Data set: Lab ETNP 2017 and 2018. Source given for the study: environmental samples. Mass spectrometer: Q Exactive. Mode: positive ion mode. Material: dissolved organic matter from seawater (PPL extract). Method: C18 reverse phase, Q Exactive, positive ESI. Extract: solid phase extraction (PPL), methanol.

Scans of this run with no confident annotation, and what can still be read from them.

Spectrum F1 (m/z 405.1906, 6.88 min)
107.0855	223	C8H11+
171.1175	224	C13H15+
213.1274	217	C15H17O+
281.1543	223	C19H21O2+
295.1698	252	C20H23O2+
299.1650	220	C19H23O3+
313.1446	218	C19H21O4+ (C3H8O3 lost)
323.1641	268	C21H23O3+ (CH6O4 lost)
327.1600	260	C20H23O4+ (C2H6O3 lost)
341.1749	416	C21H25O4+ (CH2O2 + H2O lost)
359.1864	317	C21H27O5+ (CH2O2 lost)
369.1677	345
387.1823	662
405.1910	999	C22H29O7+ (precursor)
-> Ion C22H29O7+, likely [M+H]+ of C22H28O7; structure open. Confidence 0.82.

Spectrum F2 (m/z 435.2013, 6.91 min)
107.0855	434	C8H11+
133.1012	403	C10H13+
173.0961	473	C12H13O+
227.1067	384	C15H15O2+
255.1376	386	C17H19O2+
297.1489	492	C19H21O3+
311.1635	396	C20H23O3+
325.1809	424	C21H25O3+
339.1593	512	C21H23O4+ (C2H8O4 lost)
357.1709	432	C21H25O5+ (C2H6O3 lost)
371.1854	534	C22H27O5+ (CH2O2 + H2O lost)
399.1802	502	C23H27O6+ (2 H2O lost)
417.1926	628
435.2068	999	C23H31O8+ (precursor)
-> Ion C23H31O8+, likely [M+H]+ of C23H30O8; structure open. Confidence 0.83.

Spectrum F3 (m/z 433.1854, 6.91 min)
107.0859	145	C8H11+
119.0854	144	C9H11+
161.0965	141	C11H13O+
173.0959	141	C12H13O+
267.1376	161	C18H19O2+
309.1492	136	C20H21O3+
323.1637	167	C21H23O3+
341.1761	142
369.1687	232
387.1809	175	C22H27O6+ (CH2O2 lost)
397.2016	150
415.1678	273
415.2161	156
433.1873	999	C23H29O8+ (precursor)
-> Ion C23H29O8+, likely [M+H]+ of C23H28O8; structure open. Confidence 0.72.

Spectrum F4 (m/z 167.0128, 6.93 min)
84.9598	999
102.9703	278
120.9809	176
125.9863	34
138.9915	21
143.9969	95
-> Likely inorganic or metal-containing ion. Confidence 0.80.

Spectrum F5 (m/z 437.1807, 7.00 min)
109.0649	280	C7H9O+
119.0858	266	C9H11+
121.0653	251	C8H9O+
229.1224	253	C15H17O2+
253.1221	289	C17H17O2+
313.1443	326	C19H21O4+
313.1803	244	C20H25O3+
327.1594	329	C20H23O4+
355.1912	353
373.2012	331
401.1968	237
419.1594	325
419.2175	284
437.1800	999	C22H29O9+ (precursor)
-> Tentative composition C22H29O9+. Confidence 0.53.

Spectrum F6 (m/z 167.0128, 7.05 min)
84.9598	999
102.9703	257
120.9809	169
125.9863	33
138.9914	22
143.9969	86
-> Likely inorganic or metal-containing ion. Confidence 0.80.

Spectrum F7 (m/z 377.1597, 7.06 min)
157.1009	200	C12H13+
225.1283	193	C16H17O+
229.1222	198	C15H17O2+
271.1334	240	C17H19O3+
285.1493	192	C18H21O3+ (C2H4O4 lost)
299.1285	204	C18H19O4+ (C2H6O3 lost)
313.1436	255	C19H21O4+ (CH2O2 + H2O lost)
313.1804	368
331.1543	267	C19H23O5+ (CH2O2 lost)
331.1913	222
341.1753	234
359.1486	276	C20H23O6+ (H2O lost)
359.1867	453
377.1581	999	C20H25O7+ (precursor)
-> Ion C20H25O7+, likely [M+H]+ of C20H24O7; structure open. Confidence 0.88.

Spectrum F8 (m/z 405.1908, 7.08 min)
107.0857	265	C8H11+
119.0857	248	C9H11+
225.1274	234	C16H17O+
239.1432	231	C17H19O+
267.1385	291	C18H19O2+
281.1540	382	C19H21O2+
299.1649	266	C19H23O3+
323.1656	248
327.1597	303	C20H23O4+ (C2H6O3 lost)
341.1751	508	C21H25O4+ (CH2O2 + H2O lost)
359.1868	301
369.1674	430
387.1811	544	C22H27O6+ (H2O lost)
405.1915	999	C22H29O7+ (precursor)
-> Ion C22H29O7+, likely [M+H]+ of C22H28O7; structure open. Confidence 0.82.

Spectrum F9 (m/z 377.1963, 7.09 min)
239.1437	542	C17H19O+
271.1344	611
271.1664	502
285.1490	538	C18H21O3+ (C3H8O3 lost)
299.1279	507	C18H19O4+ (C3H10O2 lost)
299.1646	502	C19H23O3+ (C2H6O3 lost)
313.1438	658	C19H21O4+ (C2H8O2 lost)
313.1802	559	C20H25O3+ (CH2O2 + H2O lost)
317.1389	498	C18H21O5+ (C3H8O lost)
331.1547	733	C19H23O5+ (C2H6O lost)
341.1758	587	C21H25O4+ (2 H2O lost)
359.1489	796
359.1865	999	C21H27O5+ (H2O lost)
377.1976	958	C21H29O6+ (precursor)
-> Ion C21H29O6+, likely [M+H]+ of C21H28O6; structure open. Confidence 0.89.

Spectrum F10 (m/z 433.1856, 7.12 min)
107.0857	121	C8H11+
109.0652	139	C7H9O+
135.0805	123	C9H11O+
157.1013	128	C12H13+
159.1174	139	C12H15+
309.1852	136	C21H25O2+
351.1979	120
355.1540	152	C21H23O5+ (C2H6O3 lost)
355.1912	127	C22H27O4+ (CH2O4 lost)
387.1805	154	C22H27O6+ (CH2O2 lost)
397.2035	182
415.1673	260
415.2155	158
433.1860	999	C23H29O8+ (precursor)
-> Ion C23H29O8+, likely [M+H]+ of C23H28O8; structure open. This scan alone may not settle the call. Confidence 0.73.

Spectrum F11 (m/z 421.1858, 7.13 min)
157.1015	179	C12H13+
173.0967	206	C12H13O+
183.1173	191	C14H15+
269.1541	177	C18H21O2+
283.1337	213	C18H19O3+
297.1488	229	C19H21O3+
311.1640	192	C20H23O3+
325.1437	250	C20H21O4+ (C2H8O4 lost)
343.1549	217	C20H23O5+ (C2H6O3 lost)
357.1693	292	C21H25O5+ (CH2O2 + H2O lost)
375.1805	232	C21H27O6+ (CH2O2 lost)
385.2018	187
403.1703	277
421.1883	999	C22H29O8+ (precursor)
-> Ion C22H29O8+, likely [M+H]+ of C22H28O8; structure open. Confidence 0.84.
Possible structures for C22H28O8 [M+H]+ (probability): CC1CC12C(=O)C1=C(C(=O)C2O)C2(C)CCCC(C)(CC(=O)O)C2C(O)C1OC=O 0.10; not listed 0.90

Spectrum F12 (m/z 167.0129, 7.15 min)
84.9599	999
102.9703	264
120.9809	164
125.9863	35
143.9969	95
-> Likely inorganic or metal-containing ion. Confidence 0.80.

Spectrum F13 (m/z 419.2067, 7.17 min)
119.0856	636	C9H11+
157.1012	494	C12H13+
281.1547	466	C19H21O2+
309.1487	540	C20H21O3+
313.1798	517	C20H25O3+
323.1645	566	C21H23O3+ (C2H8O4 lost)
327.1590	467	C20H23O4+ (C3H8O3 lost)
355.1906	671	C22H27O4+ (CH2O2 + H2O lost)
359.1870	476
373.1637	482
383.1862	589	C23H27O5+ (2 H2O lost)
401.1580	498
401.2009	845
419.2122	999
-> Tentative composition C23H31O7+. Confidence 0.86.

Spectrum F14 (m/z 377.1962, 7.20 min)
157.1014	500	C12H13+
171.1173	513	C13H15+
211.1125	496	C15H15O+
271.1334	536	C17H19O3+
271.1688	521	C18H23O2+
285.1483	531	C18H21O3+ (C3H8O3 lost)
313.1434	594	C19H21O4+ (C2H8O2 lost)
313.1801	727	C20H25O3+ (CH2O2 + H2O lost)
331.1539	586	C19H23O5+ (C2H6O lost)
331.1914	518	C20H27O4+ (CH2O2 lost)
341.1754	572	C21H25O4+ (2 H2O lost)
359.1464	712
359.1880	820
377.1995	999	C21H29O6+ (precursor)
-> Ion C21H29O6+, likely [M+H]+ of C21H28O6; structure open. Confidence 0.93.

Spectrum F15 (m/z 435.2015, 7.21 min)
133.1010	666	C10H13+
157.1012	487	C12H13+
171.1173	488	C13H15+
173.0963	491	C12H13O+
199.1120	491	C14H15O+
209.1328	472	C16H17+
241.1225	459	C16H17O2+
269.1181	480	C17H17O3+
279.1380	520
297.1491	555	C19H21O3+
339.1602	488	C21H23O4+ (C2H8O4 lost)
357.1692	514	C21H25O5+ (C2H6O3 lost)
371.1857	504	C22H27O5+ (CH2O2 + H2O lost)
417.1885	999
-> Ion C23H31O8+, likely [M+H]+ of C23H30O8; structure open. Confidence 0.84.
